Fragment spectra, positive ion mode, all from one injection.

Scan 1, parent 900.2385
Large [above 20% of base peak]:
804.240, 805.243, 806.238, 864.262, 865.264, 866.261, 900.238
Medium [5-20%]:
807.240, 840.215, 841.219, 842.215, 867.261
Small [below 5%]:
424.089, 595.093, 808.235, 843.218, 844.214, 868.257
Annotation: Losses from the precursor: HCl to 864.262, C2H4O2 to 840.215. RT 172 s.

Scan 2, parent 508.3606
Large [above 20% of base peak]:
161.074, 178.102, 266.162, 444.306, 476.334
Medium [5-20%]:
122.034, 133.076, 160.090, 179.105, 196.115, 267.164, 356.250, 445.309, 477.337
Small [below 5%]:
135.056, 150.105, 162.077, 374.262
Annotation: Losses from the precursor: CH4O to 476.334. Low-mass fragments fit 133.076 C8H9N2+. RT 213 s.

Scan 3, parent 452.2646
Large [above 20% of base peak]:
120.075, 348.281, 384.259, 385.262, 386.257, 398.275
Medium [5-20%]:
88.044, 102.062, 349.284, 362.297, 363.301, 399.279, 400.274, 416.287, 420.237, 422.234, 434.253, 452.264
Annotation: Losses from the precursor: CH4O to 420.237, HCl to 416.287. RT 240 s.

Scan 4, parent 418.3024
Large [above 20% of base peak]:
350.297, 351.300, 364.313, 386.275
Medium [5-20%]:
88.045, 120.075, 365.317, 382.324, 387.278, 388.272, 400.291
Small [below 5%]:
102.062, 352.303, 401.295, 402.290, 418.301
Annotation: Losses from the precursor: H2O to 400.291, CH4O to 386.275. RT 270 s.

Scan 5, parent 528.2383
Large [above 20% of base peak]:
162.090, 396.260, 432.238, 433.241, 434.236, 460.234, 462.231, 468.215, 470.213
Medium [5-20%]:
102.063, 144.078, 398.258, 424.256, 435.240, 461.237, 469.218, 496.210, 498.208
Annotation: Losses from the precursor: CH4O to 496.210, C2H4O2 to 468.215. RT 295 s.

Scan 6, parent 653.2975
Large [above 20% of base peak]:
538.255 [C29H36N3O7+ loss of C8H5N], 539.260, 549.248, 565.243 [C33H33N4O5+ loss of C4H8O2], 566.248, 611.249 [C34H35N4O7+ loss of C3H6], 653.297 [C37H41N4O7+ precursor]
Medium [5-20%]:
466.232 [C26H32N3O5+ loss of C11H9NO2], 503.241, 521.253 [C31H37O7+ loss of C6H4N4], 522.256, 523.266 [C29H37N3O6+•], 540.265, 550.249, 567.257, 593.239 [C34H33N4O6+ loss of C3H8O], 609.306 [C36H41N4O5+ loss of CO2], 612.253
Annotation: C37H41N4O7+; most likely C37H40N4O7 as [M+H]+. No structure assigned. RT 299 s.

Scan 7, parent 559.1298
Large [above 20% of base peak]:
559.130 [C26H25ClN6NaO3S+ precursor]
Medium [5-20%]:
223.048, 225.042, 301.047, 357.060, 557.250
Small [below 5%]:
73.013, 224.048, 226.028 [C8H8N3O3S+], 227.023, 284.996, 285.995, 286.995, 299.052 [C20H11OS+], 300.051, 355.062, 356.061, 358.059
Annotation: Tentative composition C26H25ClN6NaO3S+. A better scan would help confirm this. RT 307 s.
Structure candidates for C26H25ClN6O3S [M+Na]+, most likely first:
- N#CCCN(C1CCCC1)S(=O)(=O)c1ccc(Nc2ncc3c(n2)-c2ccc(Cl)cc2NC(=O)C3)cc1 (8%)
- [C-]#[N+]CCN(C1CCCC1)S(=O)(=O)c1ccc(Nc2ncc3c(n2)-c2ccc(Cl)cc2NC(=O)C3)cc1 (3%)
- not listed (89%)

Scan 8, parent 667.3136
Large [above 20% of base peak]:
552.272 [C30H38N3O7+ loss of C8H5N], 553.276, 565.244 [C33H33N4O5+ loss of C5H10O2], 566.249, 580.302, 667.315 [C38H43N4O7+ precursor]
Medium [5-20%]:
521.251 [C29H35N3O6+•], 537.249 [C32H33N4O4+ loss of C6H10O3], 538.257, 549.247 [C30H35N3O7+•], 551.263 [C30H37N3O7+•], 554.282, 579.259 [C34H35N4O5+ loss of C4H8O2], 581.277, 593.242, 607.255 [C35H35N4O6+ loss of C3H8O], 608.259, 665.300
Annotation: Tentative composition C38H43N4O7+. A better scan would help confirm this. RT 320 s.

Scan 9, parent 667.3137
Large [above 20% of base peak]:
552.272 [C30H38N3O7+ loss of C8H5N], 580.302, 623.322 [C37H43N4O5+ loss of CO2], 649.302 [C38H41N4O6+ loss of H2O], 650.305, 667.313 [C38H43N4O7+ precursor]
Medium [5-20%]:
503.241, 504.244, 535.268 [C32H39O7+ loss of C6H4N4], 553.278 [C30H39N3O7+•], 563.297, 565.246, 579.260 [C34H35N4O5+ loss of C4H8O2], 581.278, 607.261, 624.327, 625.265 [C35H37N4O7+ loss of C3H6], 626.269
Annotation: Tentative composition C38H43N4O7+. RT 342 s.

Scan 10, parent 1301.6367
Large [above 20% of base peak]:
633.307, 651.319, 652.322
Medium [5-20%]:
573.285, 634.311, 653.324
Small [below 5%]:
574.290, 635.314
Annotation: Tentative composition C76H85N8O12+. This ion alone may not settle the call. Some main peaks are unassigned, so the spectrum may be mixed. RT 354 s.

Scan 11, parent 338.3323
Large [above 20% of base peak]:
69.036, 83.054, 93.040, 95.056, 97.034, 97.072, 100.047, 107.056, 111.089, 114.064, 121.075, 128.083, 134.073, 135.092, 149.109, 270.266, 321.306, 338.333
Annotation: Losses from the precursor: NH3 to 321.306. Low-mass fragments fit 135.092 C8H11N2+. RT 355 s.

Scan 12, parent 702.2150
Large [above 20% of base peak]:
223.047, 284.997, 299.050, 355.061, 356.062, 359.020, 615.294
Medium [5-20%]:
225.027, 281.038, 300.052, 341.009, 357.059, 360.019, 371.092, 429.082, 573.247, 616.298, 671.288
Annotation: Formula candidates: C32H36N3O15+ (83% of fragment height). RT 380 s.

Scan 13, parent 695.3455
Large [above 20% of base peak]:
503.240 [C29H33N3O5+•], 563.300, 564.305, 565.245 [C33H33N4O5+ loss of C7H14O2], 607.291 [C36H39N4O5+ loss of C4H8O2], 608.293, 649.302 [C38H41N4O6+ loss of C2H6O], 650.306, 695.345 [C40H47N4O7+ precursor]
Medium [5-20%]:
311.284, 504.243, 566.248, 573.286, 589.280 [C36H37N4O4+ loss of C4H10O3], 609.298, 621.306 [C37H41N4O5+ loss of C3H6O2], 651.316 [C38H43N4O6+ loss of C2H4O], 693.366
Annotation: C40H47N4O7+; most likely C40H46N4O7 as [M+H]+. No structure assigned. RT 394 s.
Structure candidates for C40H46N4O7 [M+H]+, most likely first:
- C=Cc1c(C)c2cc3nc(c4c5[nH]c(cc6nc(cc1[nH]2)C(C)=C6CC)c(C)c5C(=O)OC4(OCC)C(=O)OC)C(CCC(=O)OCCC)C3C (in silico) (15%)
- not listed (85%)

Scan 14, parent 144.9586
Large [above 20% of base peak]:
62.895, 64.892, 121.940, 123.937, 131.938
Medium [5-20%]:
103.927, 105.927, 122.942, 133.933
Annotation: Likely inorganic or metal-containing ion. RT 460 s.

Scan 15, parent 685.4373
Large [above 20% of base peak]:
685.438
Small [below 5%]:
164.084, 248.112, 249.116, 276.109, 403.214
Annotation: Tentative composition C42H63NaO4P+. This ion alone may not settle the call. RT 478 s.

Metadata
Sample origin: Moorena bouillonii
Mass spectrometer: impact HD
Extract: dichloromethane-methanol (2:1)
Setting: Saipan
Shrimp association: shrimp
Material: cyanobacterial biomass
Latitude and longitude as deposited: 15.16 N, 145.76 E
Dataset: Moorena bouillonii extracts
